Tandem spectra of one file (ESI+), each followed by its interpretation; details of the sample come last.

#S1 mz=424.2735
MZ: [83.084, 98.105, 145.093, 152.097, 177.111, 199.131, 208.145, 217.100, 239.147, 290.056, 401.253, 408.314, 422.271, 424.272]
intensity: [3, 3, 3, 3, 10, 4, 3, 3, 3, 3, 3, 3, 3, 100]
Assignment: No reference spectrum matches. No formula scored well. Retention time: 6.4 min.

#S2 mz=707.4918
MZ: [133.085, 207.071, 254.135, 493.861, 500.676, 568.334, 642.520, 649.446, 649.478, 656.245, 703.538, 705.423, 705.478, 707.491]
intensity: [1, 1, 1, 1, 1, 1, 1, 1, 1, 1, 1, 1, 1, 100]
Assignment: Ion formula probably C46H69NaO2P+. This scan alone may not settle the call. Retention time: 6.4 min.

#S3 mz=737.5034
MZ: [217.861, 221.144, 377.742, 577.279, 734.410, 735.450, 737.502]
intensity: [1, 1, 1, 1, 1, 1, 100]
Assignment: Ion formula probably C36H74NaO13+. This ion alone may not settle the call. Retention time: 6.4 min.

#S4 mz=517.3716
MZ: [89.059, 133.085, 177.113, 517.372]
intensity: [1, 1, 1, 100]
ann: ["C4H9O2+", "C6H13O3+", null, "C26H54NaO8+ precursor"]
Assignment: [M+Na]+ of C26H54O8; a weak lead is Dodecylheptaglycol, CCCCCCCCCCCCOCCOCCOCCOCCOCCOCCOCCO or something close to it. Retention time: 6.4 min.
Ranked candidates for C26H54O8 [M+Na]+: 69% Dodecylheptaglycol, CCCCCCCCCCCCOCCOCCOCCOCCOCCOCCOCCO; 31% something else

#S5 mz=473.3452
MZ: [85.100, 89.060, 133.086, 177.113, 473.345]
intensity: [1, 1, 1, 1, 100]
ann: ["C6H13+", null, null, null, "C24H50NaO7+ precursor"]
Assignment: [M+Na]+ of C24H50O7; probably Hexaethylene glycol monododecyl ether, CCCCCCCCCCCCOCCOCCOCCOCCOCCOCCO or a near isomer. Retention time: 6.4 min.
Ranked candidates for C24H50O7 [M+Na]+: 78% Hexaethylene glycol monododecyl ether, CCCCCCCCCCCCOCCOCCOCCOCCOCCOCCO; 22% something else

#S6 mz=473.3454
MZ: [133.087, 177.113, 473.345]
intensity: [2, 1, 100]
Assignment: Ion formula probably C24H50NaO7+. This scan alone may not settle the call. Retention time: 6.5 min.

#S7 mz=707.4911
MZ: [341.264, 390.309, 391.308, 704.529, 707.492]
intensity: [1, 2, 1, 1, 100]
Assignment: Ion formula probably C46H69NaO2P+. This scan alone may not settle the call. Retention time: 6.5 min.

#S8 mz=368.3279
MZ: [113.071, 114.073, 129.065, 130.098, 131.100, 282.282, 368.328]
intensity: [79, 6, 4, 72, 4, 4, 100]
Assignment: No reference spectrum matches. Tentative formulas, best first: C21H42N3O2+, score 0.16. Fragments with one fitting formula: 113.071 C5H9N2O+. Retention time: 6.5 min.

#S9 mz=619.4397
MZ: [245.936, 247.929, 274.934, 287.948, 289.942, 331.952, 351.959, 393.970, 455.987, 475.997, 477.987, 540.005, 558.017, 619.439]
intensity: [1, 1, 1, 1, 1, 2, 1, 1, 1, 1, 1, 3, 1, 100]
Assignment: The ion is C31H64NaO10+. This ion alone may not settle the call. Retention time: 6.5 min.

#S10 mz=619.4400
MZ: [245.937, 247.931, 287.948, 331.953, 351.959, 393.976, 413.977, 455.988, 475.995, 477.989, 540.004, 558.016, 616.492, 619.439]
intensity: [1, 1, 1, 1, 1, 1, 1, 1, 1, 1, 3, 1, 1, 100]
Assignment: Ion formula probably C31H64NaO10+. This ion alone may not settle the call. Retention time: 6.5 min.

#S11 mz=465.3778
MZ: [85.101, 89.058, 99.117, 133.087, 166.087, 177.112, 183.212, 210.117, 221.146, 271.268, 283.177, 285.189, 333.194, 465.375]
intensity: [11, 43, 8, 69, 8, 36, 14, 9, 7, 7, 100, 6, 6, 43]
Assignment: Ion formula probably C25H53O7+. This scan alone may not settle the call. Retention time: 6.6 min.

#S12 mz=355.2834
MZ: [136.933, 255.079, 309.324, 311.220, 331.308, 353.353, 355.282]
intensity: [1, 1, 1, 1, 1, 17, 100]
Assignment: Ion formula probably C21H39O4+. This scan alone may not settle the call. Retention time: 6.6 min.

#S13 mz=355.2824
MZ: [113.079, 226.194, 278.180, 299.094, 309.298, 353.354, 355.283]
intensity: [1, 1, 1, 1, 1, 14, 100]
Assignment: Ion formula probably C21H39O4+. This scan alone may not settle the call. Retention time: 6.6 min.

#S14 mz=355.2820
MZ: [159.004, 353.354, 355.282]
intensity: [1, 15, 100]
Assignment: The ion is C19H40NaO4+. This ion alone may not settle the call. Retention time: 6.6 min.

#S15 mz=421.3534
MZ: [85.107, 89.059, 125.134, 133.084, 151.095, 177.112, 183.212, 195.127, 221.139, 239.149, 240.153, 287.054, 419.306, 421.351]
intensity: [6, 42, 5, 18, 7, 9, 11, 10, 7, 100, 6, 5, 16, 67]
ann: [null, null, null, null, "C6H15O4+", null, null, null, null, "C10H23O6+ (loss of C13H26)", null, null, null, "C23H49O6+ precursor"]
Assignment: C23H49O6+; most likely C23H48O6 as [M+H]+. No structure assigned. This scan alone may not settle the call. Retention time: 6.6 min.
Ranked candidates for C23H48O6 [M+H]+: 34% 2-[2-[2-[2-(2-tridecoxyethoxy)ethoxy]ethoxy]ethoxy]ethanol, CCCCCCCCCCCCCOCCOCCOCCOCCOCCO; 3% CCCCCCCOCCOCCOCCOCCOCCOCCCCCC; 3% CCCCCCCCOCCOCCOCCOCCOCCOCCCCC; 3% CCCCCCCCC(CCCC)OCCOCCOCCOCCOCCO; 57% something else

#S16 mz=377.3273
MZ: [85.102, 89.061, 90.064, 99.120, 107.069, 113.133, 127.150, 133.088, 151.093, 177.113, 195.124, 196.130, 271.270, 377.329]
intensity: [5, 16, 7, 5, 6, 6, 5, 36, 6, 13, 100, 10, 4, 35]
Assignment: Ion formula probably C21H45O5+. This scan alone may not settle the call. Retention time: 6.6 min.

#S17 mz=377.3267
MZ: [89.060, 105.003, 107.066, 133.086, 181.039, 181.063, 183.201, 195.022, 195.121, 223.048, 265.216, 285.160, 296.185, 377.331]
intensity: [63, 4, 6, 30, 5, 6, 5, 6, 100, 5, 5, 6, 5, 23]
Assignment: Ion formula probably C21H45O5+. This scan alone may not settle the call. Retention time: 6.6 min.

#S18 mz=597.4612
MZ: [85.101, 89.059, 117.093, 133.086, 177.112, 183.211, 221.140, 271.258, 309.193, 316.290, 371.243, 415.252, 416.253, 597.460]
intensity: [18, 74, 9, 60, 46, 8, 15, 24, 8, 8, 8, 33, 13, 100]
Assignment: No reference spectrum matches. No formula scored well. Fragments with one fitting formula: 133.086 C6H13O3+, 89.059 C4H9O2+, 85.101 C6H13+. Commonly read as 133.086 (polyethylene glycol unit), 89.059 (polyethylene glycol unit), though other structures fit. Retention time: 6.7 min.

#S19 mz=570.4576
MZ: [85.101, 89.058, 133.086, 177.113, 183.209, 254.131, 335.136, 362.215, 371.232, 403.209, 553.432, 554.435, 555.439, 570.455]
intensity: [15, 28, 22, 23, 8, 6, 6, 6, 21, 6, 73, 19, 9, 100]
ann: ["C6H13+", null, "C6H13O3+", "C8H17O4+", "C13H27+", null, null, null, null, null, "C29H61O9+ (loss of NH3)", null, null, "C29H64NO9+ precursor"]
Assignment: Ion formula probably C29H64NO9+. Retention time: 6.7 min.

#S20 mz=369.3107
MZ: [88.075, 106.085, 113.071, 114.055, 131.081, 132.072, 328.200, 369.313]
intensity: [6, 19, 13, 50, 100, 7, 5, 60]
ann: ["C4H10NO+", null, "C5H9N2O+", "C5H8NO2+", "C5H11N2O2+", null, null, "C21H41N2O3+ precursor"]
Assignment: The ion is C21H41N2O3+. This scan alone may not settle the call. Retention time: 6.7 min.
Ranked candidates for C21H40N2O3 [M+H]+: 15% N-[3-(oxaldehydoylamino)propyl]hexadecanamide, CCCCCCCCCCCCCCCC(=O)NCCCNC(=O)C=O; 85% something else

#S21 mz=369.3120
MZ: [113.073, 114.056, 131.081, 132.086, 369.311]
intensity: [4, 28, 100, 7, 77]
ann: [null, null, "C5H11N2O2+", null, "C21H41N2O3+ precursor"]
Assignment: C21H41N2O3+; most likely C21H40N2O3 as [M+H]+. No structure assigned. Retention time: 6.7 min.
Ranked candidates for C21H40N2O3 [M+H]+: 19% CCCCCCCCCCCCCCCC(=O)NCCN1CCOC1=O (in silico); 81% something else

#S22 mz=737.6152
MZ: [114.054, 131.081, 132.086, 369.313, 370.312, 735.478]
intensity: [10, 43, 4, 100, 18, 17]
ann: ["C5H8NO2+", "C5H11N2O2+", null, "C24H39N3+•", "C25H40NO+", null]
Assignment: Ion formula probably C42H81N4O6+. Retention time: 6.7 min.

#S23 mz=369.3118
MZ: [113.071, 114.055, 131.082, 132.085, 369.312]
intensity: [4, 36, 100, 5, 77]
ann: ["C5H9N2O+", "C5H8NO2+", "C5H11N2O2+", null, "C21H41N2O3+ precursor"]
Assignment: C21H41N2O3+; most likely C21H40N2O3 as [M+H]+. No structure assigned. Retention time: 6.7 min.
Ranked candidates for C21H40N2O3 [M+H]+: 19% CCCCCCCCCCCCCCCC(=O)NCCN1CCOC1=O (in silico); 81% something else

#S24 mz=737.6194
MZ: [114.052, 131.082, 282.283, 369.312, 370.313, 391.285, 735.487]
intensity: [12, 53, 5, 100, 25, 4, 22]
ann: [null, "C5H11N2O2+", null, "C21H41N2O3+", null, null, null]
Assignment: Ion formula probably C42H81N4O6+. Retention time: 6.7 min.

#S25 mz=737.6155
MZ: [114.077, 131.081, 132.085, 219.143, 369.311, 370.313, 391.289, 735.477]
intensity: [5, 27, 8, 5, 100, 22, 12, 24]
ann: [null, "C5H11N2O2+", null, null, "C21H41N2O3+", null, "C18H39N4O5+", null]
Assignment: Ion formula probably C42H81N4O6+. Retention time: 6.7 min.

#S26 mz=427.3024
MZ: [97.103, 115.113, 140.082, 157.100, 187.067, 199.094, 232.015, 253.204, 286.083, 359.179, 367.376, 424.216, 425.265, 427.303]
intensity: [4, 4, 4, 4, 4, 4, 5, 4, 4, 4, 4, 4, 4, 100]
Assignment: Ion formula probably C22H44NaO6+. This ion alone may not settle the call. Retention time: 6.8 min.

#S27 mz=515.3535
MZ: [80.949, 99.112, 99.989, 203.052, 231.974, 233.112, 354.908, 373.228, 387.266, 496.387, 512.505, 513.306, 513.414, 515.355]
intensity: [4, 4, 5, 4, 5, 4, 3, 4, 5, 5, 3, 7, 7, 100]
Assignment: Ion formula probably C26H52NaO8+. This scan alone may not settle the call. Retention time: 6.8 min.

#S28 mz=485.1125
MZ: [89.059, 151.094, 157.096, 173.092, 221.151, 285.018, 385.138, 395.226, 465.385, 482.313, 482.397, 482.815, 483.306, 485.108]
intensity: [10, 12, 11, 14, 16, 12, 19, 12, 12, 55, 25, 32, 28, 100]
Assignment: Ion formula probably C23H21F3N2NaO3S+. This ion alone may not settle the call. Retention time: 6.8 min.

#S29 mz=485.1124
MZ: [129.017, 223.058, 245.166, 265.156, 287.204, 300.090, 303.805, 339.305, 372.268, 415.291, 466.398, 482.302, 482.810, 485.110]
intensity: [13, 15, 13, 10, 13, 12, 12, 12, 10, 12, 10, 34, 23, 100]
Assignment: Ion formula probably C23H21F3N2NaO3S+. This ion alone may not settle the call. Retention time: 6.8 min.
